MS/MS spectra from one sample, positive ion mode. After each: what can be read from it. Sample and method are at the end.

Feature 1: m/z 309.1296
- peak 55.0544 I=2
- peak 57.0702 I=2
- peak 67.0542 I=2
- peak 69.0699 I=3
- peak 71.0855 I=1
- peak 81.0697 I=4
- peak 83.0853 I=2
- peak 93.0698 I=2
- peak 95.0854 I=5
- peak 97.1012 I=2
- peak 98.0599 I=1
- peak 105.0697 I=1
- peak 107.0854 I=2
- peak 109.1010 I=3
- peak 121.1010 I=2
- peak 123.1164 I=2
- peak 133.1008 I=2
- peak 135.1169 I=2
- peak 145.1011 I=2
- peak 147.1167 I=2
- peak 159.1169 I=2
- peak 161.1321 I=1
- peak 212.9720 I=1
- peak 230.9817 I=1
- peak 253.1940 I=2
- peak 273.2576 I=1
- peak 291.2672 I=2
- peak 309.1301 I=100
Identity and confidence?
Tentative composition C14H22NaO6+. Retention 8.2 min.
Annotated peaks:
  55.0544 C4H7+
  57.0702 C4H9+
  67.0542 C5H7+
  69.0699 C5H9+
  71.0855 C5H11+
  81.0697 C6H9+
  83.0853 C6H11+
  93.0698 C7H9+
  95.0854 C7H11+
  97.1012 C7H13+
  105.0697 C8H9+
  107.0854 C8H11+
  109.1010 C8H13+
  121.1010 C9H13+
  123.1164 C9H15+
  133.1008 C10H13+
  135.1169 C10H15+
  145.1011 C11H13+
  147.1167 C11H15+
  159.1169 C12H15+
  161.1321 C12H17+
  309.1301 precursor

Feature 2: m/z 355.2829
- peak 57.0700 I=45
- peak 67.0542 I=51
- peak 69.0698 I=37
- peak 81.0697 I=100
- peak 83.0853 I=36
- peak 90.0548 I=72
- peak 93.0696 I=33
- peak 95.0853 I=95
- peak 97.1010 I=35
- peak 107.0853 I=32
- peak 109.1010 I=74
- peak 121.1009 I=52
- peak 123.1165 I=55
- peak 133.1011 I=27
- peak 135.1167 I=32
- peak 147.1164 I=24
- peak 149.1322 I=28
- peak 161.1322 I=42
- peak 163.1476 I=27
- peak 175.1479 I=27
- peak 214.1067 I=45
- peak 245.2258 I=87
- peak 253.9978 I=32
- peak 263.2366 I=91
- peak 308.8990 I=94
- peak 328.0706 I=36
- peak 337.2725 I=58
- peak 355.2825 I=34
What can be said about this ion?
Tentative composition C21H39O4+. Retention 7.9 min.
Annotated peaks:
  57.0700 C4H9+
  67.0542 C5H7+
  69.0698 C5H9+
  81.0697 C6H9+
  83.0853 C6H11+
  93.0696 C7H9+
  95.0853 C7H11+
  97.1010 C7H13+
  107.0853 C8H11+
  109.1010 C8H13+
  121.1009 C9H13+
  123.1165 C9H15+
  133.1011 C10H13+
  135.1167 C10H15+
  147.1164 C11H15+
  149.1322 C11H17+
  161.1322 C12H17+
  163.1476 C12H19+
  175.1479 C13H19+
  245.2258 C18H29+
  263.2366 C18H31O+ (loss of C3H8O3)
  337.2725 C21H37O3+ (loss of H2O)
  355.2825 precursor

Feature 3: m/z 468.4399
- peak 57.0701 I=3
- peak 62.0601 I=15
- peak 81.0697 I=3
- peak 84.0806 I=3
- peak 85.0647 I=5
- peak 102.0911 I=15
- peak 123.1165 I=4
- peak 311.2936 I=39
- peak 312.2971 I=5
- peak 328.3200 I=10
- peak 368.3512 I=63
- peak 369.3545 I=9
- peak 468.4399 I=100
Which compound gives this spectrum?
Likely CCCCCCCCCCCCCCCCCC(=O)OCCN1C(C)(C)CC(O)CC1(C)C or a close isomer (C29H57NO3, [M+H]+). Likely class: Fatty Acyls. Retention 8.0 min.
Annotated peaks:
  57.0701 C4H9+
  62.0601 C2H8NO+
  81.0697 C6H9+
  84.0806 C5H10N+
  85.0647 C5H9O+
  102.0911 C5H12NO+
  123.1165 C9H15+
  311.2936 C20H39O2+
  328.3200 C20H42NO2+
  368.3512 C23H46NO2+
  468.4399 precursor
Chance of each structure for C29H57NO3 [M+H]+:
  CCCCCCCCCCCCCCCCCC(=O)OCCN1C(C)(C)CC(O)CC1(C)C (71%)
  none of these (29%)

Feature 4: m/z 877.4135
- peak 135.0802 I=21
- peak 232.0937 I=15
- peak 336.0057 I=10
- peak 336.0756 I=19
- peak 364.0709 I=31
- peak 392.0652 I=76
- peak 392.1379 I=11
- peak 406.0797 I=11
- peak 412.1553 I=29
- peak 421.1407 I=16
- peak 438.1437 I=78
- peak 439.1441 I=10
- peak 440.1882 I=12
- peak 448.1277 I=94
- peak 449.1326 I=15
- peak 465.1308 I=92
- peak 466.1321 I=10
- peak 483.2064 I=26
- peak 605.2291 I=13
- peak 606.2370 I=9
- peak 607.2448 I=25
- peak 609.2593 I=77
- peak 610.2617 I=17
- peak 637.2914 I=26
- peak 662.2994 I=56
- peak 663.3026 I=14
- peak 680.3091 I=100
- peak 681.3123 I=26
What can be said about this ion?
By mass alone: 135.0802 C9H11O+. Formula: undetermined. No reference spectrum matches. Retention 7.9 min.

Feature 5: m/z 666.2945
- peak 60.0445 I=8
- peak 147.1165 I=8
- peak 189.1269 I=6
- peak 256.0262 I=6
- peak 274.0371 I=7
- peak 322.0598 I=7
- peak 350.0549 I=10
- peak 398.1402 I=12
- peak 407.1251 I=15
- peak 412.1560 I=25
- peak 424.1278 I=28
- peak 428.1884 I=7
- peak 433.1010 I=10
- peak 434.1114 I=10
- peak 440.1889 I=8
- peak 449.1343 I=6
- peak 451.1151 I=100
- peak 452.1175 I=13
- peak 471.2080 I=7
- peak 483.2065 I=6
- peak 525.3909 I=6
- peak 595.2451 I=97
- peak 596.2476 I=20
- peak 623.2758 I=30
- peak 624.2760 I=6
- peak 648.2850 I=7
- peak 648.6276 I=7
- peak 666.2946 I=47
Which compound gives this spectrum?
By mass alone: 147.1165 C11H15+, 60.0445 C2H6NO+. Formula: undetermined. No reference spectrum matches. Retention 8.2 min.

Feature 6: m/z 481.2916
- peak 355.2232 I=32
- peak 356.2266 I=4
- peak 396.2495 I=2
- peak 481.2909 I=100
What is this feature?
Ion C28H42NaO5+, likely [M+Na]+ of C28H42O5; structure open. Likely class: Prenol lipids. Retention 7.9 min.
Annotated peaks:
  355.2232 C21H32NaO3+
  481.2909 precursor
Chance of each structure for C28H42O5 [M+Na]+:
  Chaxine B, CC(C)C(C)C=CC(C)C1CCC2C(=CC(=O)OC3(C)CCC(O)CC3=O)C(=O)CCC21C (30%)
  CC(C)C(C)C=CC(C)C1CCC2C(=CC(=O)OC3CCC(C)(O)C(=O)C3)C(=O)CCC21C (5%)
  none of these (65%)

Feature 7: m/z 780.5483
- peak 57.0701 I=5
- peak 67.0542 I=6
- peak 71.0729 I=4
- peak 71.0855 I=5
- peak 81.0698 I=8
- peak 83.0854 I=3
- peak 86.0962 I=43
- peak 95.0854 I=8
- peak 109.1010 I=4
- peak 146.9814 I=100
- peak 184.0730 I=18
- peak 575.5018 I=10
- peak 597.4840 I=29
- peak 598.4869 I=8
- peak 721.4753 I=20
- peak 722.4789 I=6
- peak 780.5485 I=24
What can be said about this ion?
Ion C42H80NNaO8P+, likely [M+Na]+ of C42H80NO8P; structure open. Likely class: Glycerophospholipids. Retention 8.2 min.
Annotated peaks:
  57.0701 C4H9+
  67.0542 C5H7+
  71.0855 C5H11+
  81.0698 C6H9+
  86.0962 C5H12N+
  95.0854 C7H11+
  109.1010 C8H13+
  146.9814 C2H5NaO4P+
  721.4753 C39H71NaO8P+ (loss of C3H9N)
  780.5485 precursor

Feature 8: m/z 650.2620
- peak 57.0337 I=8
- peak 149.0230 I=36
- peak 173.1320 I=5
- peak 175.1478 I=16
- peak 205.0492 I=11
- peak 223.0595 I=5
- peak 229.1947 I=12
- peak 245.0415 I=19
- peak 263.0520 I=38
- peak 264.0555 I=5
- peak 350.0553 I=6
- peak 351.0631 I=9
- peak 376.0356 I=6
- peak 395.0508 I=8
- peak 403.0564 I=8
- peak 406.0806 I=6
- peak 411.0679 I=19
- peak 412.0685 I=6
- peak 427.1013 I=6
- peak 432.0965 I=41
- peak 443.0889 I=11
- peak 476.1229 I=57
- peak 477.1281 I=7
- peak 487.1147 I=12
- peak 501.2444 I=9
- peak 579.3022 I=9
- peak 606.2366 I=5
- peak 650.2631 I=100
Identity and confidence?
Tentative composition C34H42NaO11+. What was isolated is the M+1 isotope of that ion. Retention 8.2 min.

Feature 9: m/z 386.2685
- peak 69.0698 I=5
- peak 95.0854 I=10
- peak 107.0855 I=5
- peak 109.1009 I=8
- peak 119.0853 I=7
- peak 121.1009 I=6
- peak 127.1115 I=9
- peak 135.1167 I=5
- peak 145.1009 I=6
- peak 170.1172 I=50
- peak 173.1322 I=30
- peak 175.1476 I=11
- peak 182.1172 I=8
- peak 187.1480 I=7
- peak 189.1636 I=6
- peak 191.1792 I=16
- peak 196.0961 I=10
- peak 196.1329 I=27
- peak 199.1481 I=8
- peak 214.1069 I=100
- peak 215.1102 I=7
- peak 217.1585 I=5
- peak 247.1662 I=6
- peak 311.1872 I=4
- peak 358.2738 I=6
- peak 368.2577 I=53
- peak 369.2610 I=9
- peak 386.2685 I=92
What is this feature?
Ion C24H36NO3+, likely [M+H]+ of C24H35NO3; structure open. Retention 7.9 min.
Annotated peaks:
  69.0698 C5H9+
  95.0854 C7H11+
  107.0855 C8H11+
  109.1009 C8H13+
  119.0853 C9H11+
  121.1009 C9H13+
  127.1115 C8H15O+
  135.1167 C10H15+
  145.1009 C11H13+
  170.1172 C9H16NO2+
  173.1322 C13H17+
  175.1476 C13H19+
  182.1172 C10H16NO2+
  187.1480 C14H19+
  189.1636 C14H21+
  191.1792 C14H23+
  196.0961 C10H14NO3+
  196.1329 C11H18NO2+
  199.1481 C15H19+
  217.1585 C15H21O+
  358.2738 C23H36NO2+ (loss of CO)
  368.2577 C24H34NO2+ (loss of H2O)
  386.2685 precursor

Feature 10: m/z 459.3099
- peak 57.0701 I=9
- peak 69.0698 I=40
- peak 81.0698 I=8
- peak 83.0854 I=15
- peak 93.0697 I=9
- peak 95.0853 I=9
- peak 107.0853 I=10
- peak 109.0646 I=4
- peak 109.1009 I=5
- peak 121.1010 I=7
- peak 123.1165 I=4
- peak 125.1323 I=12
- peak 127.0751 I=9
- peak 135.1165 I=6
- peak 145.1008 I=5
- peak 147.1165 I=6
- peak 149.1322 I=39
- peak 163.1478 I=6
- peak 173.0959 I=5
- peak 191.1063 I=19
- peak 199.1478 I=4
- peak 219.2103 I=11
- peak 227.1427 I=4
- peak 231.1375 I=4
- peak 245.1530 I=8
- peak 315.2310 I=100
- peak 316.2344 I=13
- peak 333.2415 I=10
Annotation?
[M+H]+ of C28H42O5; a weak lead is Chaxine B, CC(C)C(C)C=CC(C)C1CCC2C(=CC(=O)OC3(C)CCC(O)CC3=O)C(=O)CCC21C or something close to it. Likely class: Prenol lipids. Retention 7.9 min.
Annotated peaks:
  57.0701 C4H9+
  69.0698 C5H9+
  81.0698 C6H9+
  83.0854 C6H11+
  93.0697 C7H9+
  95.0853 C7H11+
  107.0853 C8H11+
  109.1009 C8H13+
  121.1010 C9H13+
  123.1165 C9H15+
  125.1323 C9H17+
  127.0751 C7H11O2+
  135.1165 C10H15+
  145.1008 C11H13+
  147.1165 C11H15+
  149.1322 C11H17+
  163.1478 C12H19+
  173.0959 C12H13O+
  191.1063 C12H15O2+
  199.1478 C15H19+
  219.2103 C16H27+
  231.1375 C15H19O2+
  245.1530 C16H21O2+
  315.2310 C21H31O2+
  333.2415 C21H33O3+
Chance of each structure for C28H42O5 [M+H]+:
  Chaxine B, CC(C)C(C)C=CC(C)C1CCC2C(=CC(=O)OC3(C)CCC(O)CC3=O)C(=O)CCC21C (41%)
  CC(C)C(C)C=CC(C)C1CCC2C(=CC(=O)OC3CCC(C)(O)C(=O)C3)C(=O)CCC21C (16%)
  none of these (43%)

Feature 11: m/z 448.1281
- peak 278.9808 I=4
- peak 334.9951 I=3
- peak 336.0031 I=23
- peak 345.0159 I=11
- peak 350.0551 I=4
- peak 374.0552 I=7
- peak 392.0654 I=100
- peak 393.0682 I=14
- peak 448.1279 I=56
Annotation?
Likely metal adduct ion. Retention 7.9 min.

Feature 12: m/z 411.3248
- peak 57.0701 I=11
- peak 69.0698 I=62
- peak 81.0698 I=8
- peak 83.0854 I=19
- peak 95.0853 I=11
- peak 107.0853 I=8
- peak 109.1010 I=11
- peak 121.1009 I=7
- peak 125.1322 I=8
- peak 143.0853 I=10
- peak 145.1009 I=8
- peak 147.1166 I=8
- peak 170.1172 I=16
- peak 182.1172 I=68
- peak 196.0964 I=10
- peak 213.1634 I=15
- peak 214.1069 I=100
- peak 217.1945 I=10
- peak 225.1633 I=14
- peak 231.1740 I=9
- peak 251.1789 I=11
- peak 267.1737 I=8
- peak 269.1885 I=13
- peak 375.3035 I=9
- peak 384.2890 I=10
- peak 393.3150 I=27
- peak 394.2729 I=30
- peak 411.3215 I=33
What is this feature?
Composition C28H43O2+; not identified further. A better scan would help confirm this. Retention 7.8 min.

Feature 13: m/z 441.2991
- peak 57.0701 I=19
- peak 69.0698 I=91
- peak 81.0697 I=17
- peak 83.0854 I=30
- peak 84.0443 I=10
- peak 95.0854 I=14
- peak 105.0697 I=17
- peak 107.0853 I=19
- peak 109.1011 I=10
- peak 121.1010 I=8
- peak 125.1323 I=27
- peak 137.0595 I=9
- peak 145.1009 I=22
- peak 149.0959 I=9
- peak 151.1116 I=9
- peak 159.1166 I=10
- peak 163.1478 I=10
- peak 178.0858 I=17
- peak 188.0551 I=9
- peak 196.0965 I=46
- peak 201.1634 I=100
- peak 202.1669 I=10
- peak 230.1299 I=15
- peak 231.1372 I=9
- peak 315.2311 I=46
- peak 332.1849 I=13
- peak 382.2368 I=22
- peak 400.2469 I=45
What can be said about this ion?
Ion C28H41O4+, likely [M+H]+ of C28H40O4; structure open. Retention 8.2 min.
Annotated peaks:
  57.0701 C4H9+
  69.0698 C5H9+
  81.0697 C6H9+
  83.0854 C6H11+
  95.0854 C7H11+
  105.0697 C8H9+
  107.0853 C8H11+
  109.1011 C8H13+
  121.1010 C9H13+
  125.1323 C9H17+
  137.0595 C8H9O2+
  145.1009 C11H13+
  149.0959 C10H13O+
  151.1116 C10H15O+
  159.1166 C12H15+
  163.1478 C12H19+
  201.1634 C15H21+
  230.1299 C15H18O2+•
  231.1372 C15H19O2+
  315.2311 C21H31O2+

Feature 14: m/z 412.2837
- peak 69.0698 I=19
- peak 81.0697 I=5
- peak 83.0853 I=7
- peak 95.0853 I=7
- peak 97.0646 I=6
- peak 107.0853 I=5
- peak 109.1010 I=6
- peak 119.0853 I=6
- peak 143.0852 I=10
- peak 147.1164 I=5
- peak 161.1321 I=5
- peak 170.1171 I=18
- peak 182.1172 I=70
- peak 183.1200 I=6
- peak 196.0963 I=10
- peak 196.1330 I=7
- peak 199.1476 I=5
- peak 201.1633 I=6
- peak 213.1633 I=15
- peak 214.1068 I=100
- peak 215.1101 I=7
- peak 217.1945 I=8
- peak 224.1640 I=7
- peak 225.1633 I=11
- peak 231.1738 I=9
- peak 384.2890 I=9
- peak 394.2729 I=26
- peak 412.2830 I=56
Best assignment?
Composition C26H38NO3+; not identified further. Likely class: Prenol lipids. Retention 8.1 min.
Annotated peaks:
  69.0698 C5H9+
  81.0697 C6H9+
  83.0853 C6H11+
  95.0853 C7H11+
  97.0646 C6H9O+
  107.0853 C8H11+
  109.1010 C8H13+
  119.0853 C9H11+
  143.0852 C11H11+
  147.1164 C11H15+
  161.1321 C12H17+
  170.1171 C9H16NO2+
  182.1172 C10H16NO2+
  196.0963 C10H14NO3+
  196.1330 C11H18NO2+
  199.1476 C15H19+
  201.1633 C15H21+
  213.1633 C16H21+
  217.1945 C16H25+
  224.1640 C13H22NO2+
  225.1633 C17H21+
  231.1738 C16H23O+
  384.2890 C25H38NO2+ (loss of CO)
  394.2729 C26H36NO2+ (loss of H2O)
  412.2830 precursor

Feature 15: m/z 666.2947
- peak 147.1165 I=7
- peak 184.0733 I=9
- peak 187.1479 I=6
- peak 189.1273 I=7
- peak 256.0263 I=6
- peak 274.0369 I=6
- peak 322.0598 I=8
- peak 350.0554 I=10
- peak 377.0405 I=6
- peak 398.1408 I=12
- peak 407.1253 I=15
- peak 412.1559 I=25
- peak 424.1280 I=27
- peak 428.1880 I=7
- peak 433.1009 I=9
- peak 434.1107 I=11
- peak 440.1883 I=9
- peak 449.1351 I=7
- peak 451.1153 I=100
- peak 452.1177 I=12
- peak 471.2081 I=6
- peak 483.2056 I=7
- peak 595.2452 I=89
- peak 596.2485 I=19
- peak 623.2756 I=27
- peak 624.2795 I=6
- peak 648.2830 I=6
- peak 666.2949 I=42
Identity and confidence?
By mass alone: 147.1165 C11H15+. Formula: undetermined. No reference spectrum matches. Retention 8.0 min.

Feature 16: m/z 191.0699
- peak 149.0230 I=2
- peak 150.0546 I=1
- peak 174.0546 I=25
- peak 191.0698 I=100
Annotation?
Probably not a sample metabolite as such: calcium adduct ion, CaC5H15N2O3+. A better scan would help confirm this. Retention 8.2 min.

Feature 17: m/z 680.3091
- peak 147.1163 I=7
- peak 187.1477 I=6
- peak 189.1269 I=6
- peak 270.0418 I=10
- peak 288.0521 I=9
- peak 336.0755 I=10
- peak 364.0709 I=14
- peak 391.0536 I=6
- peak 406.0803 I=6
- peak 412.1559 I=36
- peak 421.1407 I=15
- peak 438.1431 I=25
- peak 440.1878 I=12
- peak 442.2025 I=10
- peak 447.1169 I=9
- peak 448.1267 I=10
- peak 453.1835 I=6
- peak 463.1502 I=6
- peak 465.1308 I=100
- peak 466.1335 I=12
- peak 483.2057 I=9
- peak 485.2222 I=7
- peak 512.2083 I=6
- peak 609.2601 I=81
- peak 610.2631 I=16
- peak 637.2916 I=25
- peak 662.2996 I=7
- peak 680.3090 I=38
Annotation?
By mass alone: 147.1163 C11H15+. Formula: undetermined. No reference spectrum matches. Retention 7.8 min.

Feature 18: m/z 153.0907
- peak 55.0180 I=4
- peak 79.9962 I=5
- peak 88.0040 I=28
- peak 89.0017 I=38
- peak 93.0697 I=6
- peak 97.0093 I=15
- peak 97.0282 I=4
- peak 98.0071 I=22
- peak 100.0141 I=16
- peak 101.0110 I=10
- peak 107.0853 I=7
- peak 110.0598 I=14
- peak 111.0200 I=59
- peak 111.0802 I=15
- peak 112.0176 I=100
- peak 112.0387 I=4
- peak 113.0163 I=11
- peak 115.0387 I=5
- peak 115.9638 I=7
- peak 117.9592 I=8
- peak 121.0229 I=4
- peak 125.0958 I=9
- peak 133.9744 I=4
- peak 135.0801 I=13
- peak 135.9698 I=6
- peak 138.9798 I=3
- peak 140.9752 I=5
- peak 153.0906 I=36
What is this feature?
Composition C9H13O2+; not identified further. A better scan would help confirm this. Some main peaks are unassigned, so the spectrum may be mixed. Retention 7.9 min.

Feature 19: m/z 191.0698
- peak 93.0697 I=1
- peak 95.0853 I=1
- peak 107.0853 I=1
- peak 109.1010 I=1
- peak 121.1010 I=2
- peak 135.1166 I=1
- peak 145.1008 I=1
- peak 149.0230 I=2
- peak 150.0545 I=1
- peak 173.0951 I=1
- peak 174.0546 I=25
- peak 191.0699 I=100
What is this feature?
Probably not a sample metabolite as such: calcium adduct ion, CaC5H15N2O3+. Retention 8.0 min.

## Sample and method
Organism: Alternaria
MS platform: Q Exactive
Preparation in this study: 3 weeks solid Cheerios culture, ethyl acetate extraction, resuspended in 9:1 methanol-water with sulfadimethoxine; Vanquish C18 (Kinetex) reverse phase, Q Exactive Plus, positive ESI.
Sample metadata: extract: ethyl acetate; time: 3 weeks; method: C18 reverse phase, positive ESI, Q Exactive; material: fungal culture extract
Dataset: Chemical and Genetic Fungal Diversity
